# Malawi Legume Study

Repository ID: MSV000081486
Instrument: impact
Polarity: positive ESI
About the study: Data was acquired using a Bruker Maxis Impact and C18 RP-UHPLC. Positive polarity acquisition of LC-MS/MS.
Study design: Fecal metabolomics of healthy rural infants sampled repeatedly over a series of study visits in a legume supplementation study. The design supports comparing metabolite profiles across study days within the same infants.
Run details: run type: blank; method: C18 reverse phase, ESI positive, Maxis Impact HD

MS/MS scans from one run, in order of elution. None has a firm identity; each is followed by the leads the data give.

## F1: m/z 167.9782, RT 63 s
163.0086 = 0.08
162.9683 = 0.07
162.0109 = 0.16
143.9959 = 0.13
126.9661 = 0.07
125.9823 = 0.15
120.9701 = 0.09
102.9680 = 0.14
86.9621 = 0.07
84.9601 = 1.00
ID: Likely inorganic or metal-containing ion. Estimated probability 0.80.

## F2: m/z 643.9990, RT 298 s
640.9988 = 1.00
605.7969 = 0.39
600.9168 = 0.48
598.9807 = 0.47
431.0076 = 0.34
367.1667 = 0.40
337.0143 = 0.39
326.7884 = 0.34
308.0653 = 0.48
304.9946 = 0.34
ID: Precursor loses CH3NO to 598.9807. No confident formula. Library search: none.

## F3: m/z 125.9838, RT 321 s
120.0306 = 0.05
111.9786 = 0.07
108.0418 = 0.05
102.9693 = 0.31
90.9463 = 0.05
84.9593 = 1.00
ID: Likely calcium adduct ion: CaC3H4NO2+. Estimated probability 0.89.

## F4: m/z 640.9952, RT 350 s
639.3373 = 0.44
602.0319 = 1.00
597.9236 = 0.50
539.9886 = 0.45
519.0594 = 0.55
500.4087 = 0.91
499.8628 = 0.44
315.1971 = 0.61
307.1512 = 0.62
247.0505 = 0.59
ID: No confident formula. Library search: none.

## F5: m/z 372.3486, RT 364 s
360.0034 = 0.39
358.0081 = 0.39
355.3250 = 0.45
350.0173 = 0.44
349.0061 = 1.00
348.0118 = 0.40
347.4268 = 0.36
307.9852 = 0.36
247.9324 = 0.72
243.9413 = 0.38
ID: Tentative composition C22H46NO3+. Some main peaks are unassigned, so the spectrum may be mixed.

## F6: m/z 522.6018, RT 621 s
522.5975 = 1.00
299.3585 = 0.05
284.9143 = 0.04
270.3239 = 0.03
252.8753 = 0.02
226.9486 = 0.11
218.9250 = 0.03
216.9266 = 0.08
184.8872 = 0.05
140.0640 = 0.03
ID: Tentative composition C36H76N+. A better scan would help confirm this.
